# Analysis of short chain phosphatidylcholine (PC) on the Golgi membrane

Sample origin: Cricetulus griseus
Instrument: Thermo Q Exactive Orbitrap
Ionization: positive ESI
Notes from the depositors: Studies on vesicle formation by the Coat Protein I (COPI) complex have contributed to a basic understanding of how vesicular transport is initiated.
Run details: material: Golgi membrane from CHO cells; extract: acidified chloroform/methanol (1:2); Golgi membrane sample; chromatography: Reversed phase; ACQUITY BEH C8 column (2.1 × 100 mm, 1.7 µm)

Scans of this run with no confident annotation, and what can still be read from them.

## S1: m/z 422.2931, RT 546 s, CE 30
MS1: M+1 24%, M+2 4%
119.016 = 100% "C4H7O2S+"
105.001 = 54% "C3H5O2S+"
73.029 = 36% "C3H5O2+"
57.071 = 25% "C4H9+"
71.086 = 23% "C5H11+"
85.102 = 19% "C6H13+"
191.037 = 14%
89.060 = 11%
137.027 = 10% "C4H9O3S+"
87.045 = 9% "C4H7O2+"
123.011 = 8% "C3H7O3S+"
120.020 = 5%
99.117 = 4% "C7H15+"
133.086 = 4%
69.071 = 3%
73.065 = 3%
55.019 = 3%
109.101 = 2%
113.133 = 2%
123.117 = 2%
111.117 = 2%
Call: Ion C21H44NO5S+, likely [M+NH4]+ of C21H40O5S; structure open. Class: Carboxylic acids and derivatives. (p = 0.85)

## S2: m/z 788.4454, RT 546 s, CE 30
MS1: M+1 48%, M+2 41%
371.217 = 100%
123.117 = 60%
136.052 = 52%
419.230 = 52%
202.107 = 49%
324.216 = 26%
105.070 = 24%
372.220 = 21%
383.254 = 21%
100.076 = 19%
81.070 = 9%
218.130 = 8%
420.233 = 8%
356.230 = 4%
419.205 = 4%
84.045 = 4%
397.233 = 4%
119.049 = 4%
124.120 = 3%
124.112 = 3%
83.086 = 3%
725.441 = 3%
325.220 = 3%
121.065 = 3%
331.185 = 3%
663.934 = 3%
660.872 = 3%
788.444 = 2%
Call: By mass alone: 105.070 C8H9+, 100.076 C5H10NO+, 81.070 C6H9+. Formula: undetermined. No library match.

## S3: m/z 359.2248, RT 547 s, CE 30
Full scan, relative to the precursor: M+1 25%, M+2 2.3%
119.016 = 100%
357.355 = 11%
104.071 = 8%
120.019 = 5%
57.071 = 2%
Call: By mass alone: 104.071 C4H10NO2+. Formula candidates: C19H35O4S+ 0.43. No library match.

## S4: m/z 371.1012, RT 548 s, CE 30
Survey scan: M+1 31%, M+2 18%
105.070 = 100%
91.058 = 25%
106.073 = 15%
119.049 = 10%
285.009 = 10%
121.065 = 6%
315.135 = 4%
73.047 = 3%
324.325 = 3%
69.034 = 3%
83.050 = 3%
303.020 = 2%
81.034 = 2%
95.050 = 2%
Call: By mass alone: 121.065 C8H9O+, 105.070 C8H9+. Formula: undetermined. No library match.

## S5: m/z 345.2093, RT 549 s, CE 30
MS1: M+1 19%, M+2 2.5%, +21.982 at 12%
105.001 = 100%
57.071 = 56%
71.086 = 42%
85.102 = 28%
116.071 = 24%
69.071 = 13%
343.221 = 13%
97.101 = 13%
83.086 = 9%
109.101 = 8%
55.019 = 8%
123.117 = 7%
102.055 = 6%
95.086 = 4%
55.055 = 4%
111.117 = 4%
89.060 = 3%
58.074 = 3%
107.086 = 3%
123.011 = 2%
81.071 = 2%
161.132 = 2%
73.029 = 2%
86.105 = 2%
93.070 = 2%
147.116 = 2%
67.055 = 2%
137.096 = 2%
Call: By mass alone: 116.071 C5H10NO2+, 109.101 C8H13+, 102.055 C4H8NO2+, 97.101 C7H13+, 85.102 C6H13+, 83.086 C6H11+, 71.086 C5H11+, 69.071 C5H9+. Formula: undetermined. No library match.

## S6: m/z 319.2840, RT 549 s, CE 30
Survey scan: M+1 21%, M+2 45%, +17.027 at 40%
89.060 = 100%
57.071 = 41% "C4H9+"
71.086 = 34% "C5H11+"
119.086 = 32% "C9H11+"
85.102 = 24% "C6H13+"
251.177 = 22%
133.086 = 15%
109.101 = 15% "C8H13+"
151.096 = 10% "C6H15O4+"
69.071 = 9% "C5H9+"
123.117 = 8%
107.070 = 7% "C4H11O3+"
95.086 = 7% "C7H11+"
83.086 = 6% "C6H11+"
121.101 = 6% "C9H13+"
119.049 = 5%
90.063 = 5%
97.101 = 5% "C7H13+"
81.070 = 5% "C6H9+"
149.132 = 4%
135.117 = 4%
137.132 = 2%
111.117 = 2%
85.065 = 2%
73.065 = 2%
123.080 = 2%
137.096 = 2%
Call: [M+H]+ of C18H38O4; probably Triethylene Glycol Monododecyl Ether, CCCCCCCCCCCCOCCOCCOCCO or a near isomer. Class: Organooxygen compounds. (p = 0.77).
Possible structures for C18H38O4 [M+H]+ (probability): 0.77 Triethylene Glycol Monododecyl Ether, CCCCCCCCCCCCOCCOCCOCCO; 0.23 none of these

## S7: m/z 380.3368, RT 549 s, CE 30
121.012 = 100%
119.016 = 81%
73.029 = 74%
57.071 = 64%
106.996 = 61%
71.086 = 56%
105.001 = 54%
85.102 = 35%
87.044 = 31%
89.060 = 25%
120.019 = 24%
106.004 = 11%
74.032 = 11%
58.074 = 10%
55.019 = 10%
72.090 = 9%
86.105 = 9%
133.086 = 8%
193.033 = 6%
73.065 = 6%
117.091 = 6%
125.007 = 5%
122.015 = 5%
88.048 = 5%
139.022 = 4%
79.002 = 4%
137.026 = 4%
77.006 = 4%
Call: Ion formula probably C20H46NO5+. The spectrum may be mixed.

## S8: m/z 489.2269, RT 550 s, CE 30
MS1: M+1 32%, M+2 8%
105.070 = 100% "C8H9+"
119.049 = 11% "C8H7O+"
106.073 = 8%
Call: Ion formula probably C30H33O6+. This ion alone may not settle the call. (p = 0.80)

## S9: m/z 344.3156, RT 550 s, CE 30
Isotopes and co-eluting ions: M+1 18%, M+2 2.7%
105.001 = 100%
57.071 = 60% "C4H9+"
71.086 = 43% "C5H11+"
344.315 = 35% "C20H42NO3+ precursor"
85.102 = 30% "C6H13+"
69.071 = 24% "C5H9+"
97.102 = 19% "C7H13+"
116.071 = 18%
83.086 = 17% "C6H11+"
109.101 = 13% "C8H13+"
95.086 = 12% "C7H11+"
111.117 = 9% "C8H15+"
55.019 = 9% "C3H3O+"
81.070 = 9% "C6H9+"
55.055 = 8% "C4H7+"
301.215 = 7%
119.086 = 7% "C9H11+"
121.101 = 7% "C9H13+"
107.086 = 7% "C8H11+"
123.117 = 4%
102.055 = 4%
99.081 = 4%
89.060 = 4%
105.070 = 4%
163.148 = 3%
67.055 = 3%
133.086 = 3%
149.132 = 3%
Call: Ion formula probably C20H42NO3+. (p = 0.80)

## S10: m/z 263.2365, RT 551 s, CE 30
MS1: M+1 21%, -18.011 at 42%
119.049 = 100%
263.236 = 93% "C18H31O+ precursor"
95.086 = 93% "C7H11+"
81.070 = 78% "C6H9+"
109.101 = 73% "C8H13+"
245.226 = 58% "C18H29+"
123.117 = 45%
135.117 = 38% "C10H15+"
67.055 = 35% "C5H7+"
121.101 = 34% "C9H13+"
83.086 = 31% "C6H11+"
69.071 = 31% "C5H9+"
57.071 = 30% "C4H9+"
149.132 = 29% "C11H17+"
97.101 = 28% "C7H13+"
163.148 = 24% "C12H19+"
107.086 = 23% "C8H11+"
93.070 = 19% "C7H9+"
147.117 = 18% "C11H15+"
137.132 = 18% "C10H17+"
133.101 = 17% "C10H13+"
161.132 = 17% "C12H17+"
119.086 = 15% "C9H11+"
111.117 = 14% "C8H15+"
69.034 = 14% "C4H5O+"
71.086 = 13% "C5H11+"
55.055 = 13% "C4H7+"
151.148 = 13% "C11H19+"
Call: The ion is C18H31O+. (p = 1.00)

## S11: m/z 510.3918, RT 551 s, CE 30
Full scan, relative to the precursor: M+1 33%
104.107 = 100% "C5H14NO+"
312.289 = 29%
184.073 = 27% "C5H15NO4P+"
86.097 = 14% "C5H12N+"
89.060 = 8%
123.117 = 8%
508.375 = 6%
255.231 = 5%
510.390 = 5% "C26H57NO6P+ precursor"
133.086 = 5%
105.111 = 5%
125.000 = 4% "C2H6O4P+"
181.026 = 4% "C5H10O5P+"
105.070 = 4% "C8H9+"
57.071 = 4%
240.099 = 4%
60.082 = 3%
71.086 = 3%
85.102 = 2%
167.979 = 2%
185.077 = 2%
Call: Ion C26H57NO6P+, likely [M+H]+ of C26H56NO6P; structure open. (p = 0.85)

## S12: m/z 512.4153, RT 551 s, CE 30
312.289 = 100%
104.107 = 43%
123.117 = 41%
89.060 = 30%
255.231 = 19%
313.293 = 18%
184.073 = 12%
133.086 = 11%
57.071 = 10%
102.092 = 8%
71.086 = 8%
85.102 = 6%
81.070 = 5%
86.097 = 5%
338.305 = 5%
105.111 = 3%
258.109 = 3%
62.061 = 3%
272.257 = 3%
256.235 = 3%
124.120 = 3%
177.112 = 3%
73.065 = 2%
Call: Ion formula probably C26H58NO8+. The spectrum may be mixed.

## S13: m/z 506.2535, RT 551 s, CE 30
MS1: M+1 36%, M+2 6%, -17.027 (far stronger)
105.070 = 100% "C8H9+"
119.049 = 13% "C8H7O+"
106.073 = 9%
249.112 = 8%
113.060 = 4%
121.065 = 3%
69.034 = 3%
129.055 = 3%
111.044 = 3%
83.050 = 2%
Call: [M+NH4]+ of C30H32O6; a weak lead is Cc1ccc(C2OCC(C3OC(c4ccc(C)cc4)OC4COC(c5ccc(C)cc5)OC43)O2)cc1 or something close to it. (p = 0.51).
Possible structures for C30H32O6 [M+NH4]+ (probability): 0.19 Cc1ccc(C2OCC(C3OC(c4ccc(C)cc4)OC4COC(c5ccc(C)cc5)OC43)O2)cc1; 0.81 none of these

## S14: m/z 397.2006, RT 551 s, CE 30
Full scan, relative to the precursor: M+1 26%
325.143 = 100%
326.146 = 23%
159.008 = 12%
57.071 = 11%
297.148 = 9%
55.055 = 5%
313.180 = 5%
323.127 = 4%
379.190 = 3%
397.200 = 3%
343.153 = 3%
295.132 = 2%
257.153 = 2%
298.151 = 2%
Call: Ion formula probably C24H29O5+.

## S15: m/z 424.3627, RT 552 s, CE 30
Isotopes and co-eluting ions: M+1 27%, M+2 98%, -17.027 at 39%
89.060 = 100%
85.029 = 65% "C4H5O2+"
133.086 = 40%
57.071 = 39% "C4H9+"
71.086 = 35% "C5H11+"
85.102 = 27% "C6H13+"
119.016 = 25%
73.065 = 23% "C4H9O+"
117.091 = 21% "C6H13O2+"
105.001 = 15%
60.082 = 12%
73.029 = 10% "C3H5O2+"
97.102 = 6% "C7H13+"
99.117 = 6% "C7H15+"
107.070 = 6% "C4H11O3+"
69.071 = 6% "C5H9+"
177.112 = 5%
83.086 = 5% "C6H11+"
109.101 = 4% "C8H13+"
123.117 = 4%
95.086 = 4% "C7H11+"
111.117 = 4% "C8H15+"
239.148 = 4%
90.063 = 4%
121.012 = 4%
87.044 = 4%
86.105 = 3%
365.192 = 3%
Call: [M+NH4]+ of C22H46O6; probably Laureth-5, CCCCCCCCCCCCOCCOCCOCCOCCOCCO or a near isomer. (p = 0.84).
Possible structures for C22H46O6 [M+NH4]+ (probability): 0.44 Laureth-5, CCCCCCCCCCCCOCCOCCOCCOCCOCCO; 0.56 none of these

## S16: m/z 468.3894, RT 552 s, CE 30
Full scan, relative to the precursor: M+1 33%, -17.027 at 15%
89.060 = 100%
133.086 = 39%
71.086 = 25% "C5H11+"
294.315 = 23%
57.071 = 19% "C4H9+"
85.102 = 16% "C6H13+"
295.318 = 15%
312.325 = 8%
177.112 = 6%
313.330 = 6%
83.086 = 6% "C6H11+"
73.065 = 6% "C4H9O+"
107.070 = 6% "C4H11O3+"
99.117 = 5% "C7H15+"
97.102 = 5% "C7H13+"
90.063 = 4%
69.071 = 4% "C5H9+"
111.117 = 4%
Call: [M+NH4]+ of C24H50O7; a weak lead is Hexaethylene glycol monododecyl ether, CCCCCCCCCCCCOCCOCCOCCOCCOCCOCCO or something close to it. (p = 0.54).
Possible structures for C24H50O7 [M+NH4]+ (probability): 0.54 Hexaethylene glycol monododecyl ether, CCCCCCCCCCCCOCCOCCOCCOCCOCCOCCO; 0.46 none of these

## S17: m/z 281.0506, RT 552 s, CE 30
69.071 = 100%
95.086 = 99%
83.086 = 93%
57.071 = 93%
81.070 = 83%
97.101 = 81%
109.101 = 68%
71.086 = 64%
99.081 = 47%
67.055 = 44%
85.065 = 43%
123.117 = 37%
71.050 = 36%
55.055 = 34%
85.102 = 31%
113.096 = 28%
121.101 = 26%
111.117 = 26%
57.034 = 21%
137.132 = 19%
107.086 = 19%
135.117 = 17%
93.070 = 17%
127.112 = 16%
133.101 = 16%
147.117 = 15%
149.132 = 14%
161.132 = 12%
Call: By mass alone: 71.086 C5H11+, 71.050 C4H7O+, 69.071 C5H9+, 67.055 C5H7+. Formula: undetermined. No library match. The spectrum may be mixed.

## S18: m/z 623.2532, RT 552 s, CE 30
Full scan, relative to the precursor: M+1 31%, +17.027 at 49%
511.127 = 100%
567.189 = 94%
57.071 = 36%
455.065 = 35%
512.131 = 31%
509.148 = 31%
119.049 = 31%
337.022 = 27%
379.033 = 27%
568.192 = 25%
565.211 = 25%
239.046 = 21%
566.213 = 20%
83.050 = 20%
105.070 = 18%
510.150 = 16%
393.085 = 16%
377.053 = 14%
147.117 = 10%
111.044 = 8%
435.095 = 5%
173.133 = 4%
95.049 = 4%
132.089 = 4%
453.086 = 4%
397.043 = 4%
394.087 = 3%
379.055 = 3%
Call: By mass alone: 147.117 C11H15+, 111.044 C6H7O2+, 105.070 C8H9+, 83.050 C5H7O+. Formula: undetermined. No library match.

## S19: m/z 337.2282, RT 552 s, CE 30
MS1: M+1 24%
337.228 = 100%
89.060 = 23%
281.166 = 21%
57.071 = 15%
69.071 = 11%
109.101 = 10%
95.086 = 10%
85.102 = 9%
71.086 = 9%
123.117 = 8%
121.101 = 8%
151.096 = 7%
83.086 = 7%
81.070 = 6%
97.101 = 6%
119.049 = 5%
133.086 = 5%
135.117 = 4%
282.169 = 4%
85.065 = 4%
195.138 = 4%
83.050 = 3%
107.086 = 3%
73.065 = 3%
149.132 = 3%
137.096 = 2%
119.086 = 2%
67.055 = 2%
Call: Neutral losses: C4H8 to 281.166. By mass alone: 149.132 C11H17+, 135.117 C10H15+, 121.101 C9H13+, 119.086 C9H11+, 109.101 C8H13+, 107.086 C8H11+, 97.101 C7H13+, 95.086 C7H11+, 89.060 C4H9O2+, 85.102 C6H13+, 85.065 C5H9O+, 83.086 C6H11+, 83.050 C5H7O+, 81.070 C6H9+, 73.065 C4H9O+, 71.086 C5H11+, 69.071 C5H9+, 67.055 C5H7+. Formula: undetermined. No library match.
